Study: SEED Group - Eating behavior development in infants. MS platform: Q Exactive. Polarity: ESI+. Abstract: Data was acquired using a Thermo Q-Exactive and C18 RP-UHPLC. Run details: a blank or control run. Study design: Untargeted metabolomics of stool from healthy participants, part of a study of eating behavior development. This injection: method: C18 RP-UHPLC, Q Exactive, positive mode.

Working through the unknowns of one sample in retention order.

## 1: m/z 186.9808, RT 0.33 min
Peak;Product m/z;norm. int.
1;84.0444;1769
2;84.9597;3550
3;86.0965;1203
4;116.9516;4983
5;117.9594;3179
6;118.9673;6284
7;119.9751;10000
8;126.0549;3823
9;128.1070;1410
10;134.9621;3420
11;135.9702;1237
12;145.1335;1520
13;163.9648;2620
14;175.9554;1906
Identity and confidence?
Formula: undetermined. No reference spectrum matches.

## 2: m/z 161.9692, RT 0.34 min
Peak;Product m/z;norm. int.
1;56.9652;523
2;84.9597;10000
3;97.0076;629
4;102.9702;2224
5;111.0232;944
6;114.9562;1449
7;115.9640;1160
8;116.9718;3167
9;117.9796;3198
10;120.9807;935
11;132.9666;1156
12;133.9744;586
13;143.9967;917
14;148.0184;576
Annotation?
Likely inorganic or metal-containing ion. (p = 0.80)

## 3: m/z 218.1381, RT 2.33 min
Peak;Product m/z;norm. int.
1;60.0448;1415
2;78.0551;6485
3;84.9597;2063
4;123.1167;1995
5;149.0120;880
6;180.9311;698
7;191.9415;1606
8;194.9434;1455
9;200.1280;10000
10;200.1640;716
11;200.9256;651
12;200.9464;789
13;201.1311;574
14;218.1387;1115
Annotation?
Ion formula probably C10H20NO4+. (p = 0.86).
Assigned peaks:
60.0448 C2H6NO+ (loss of C8H14O3)
78.0551 C2H8NO2+ (loss of C8H12O2)
123.1167 C9H15+ (loss of CH5NO4)
200.1280 C10H18NO3+ (loss of H2O)
218.1387 precursor
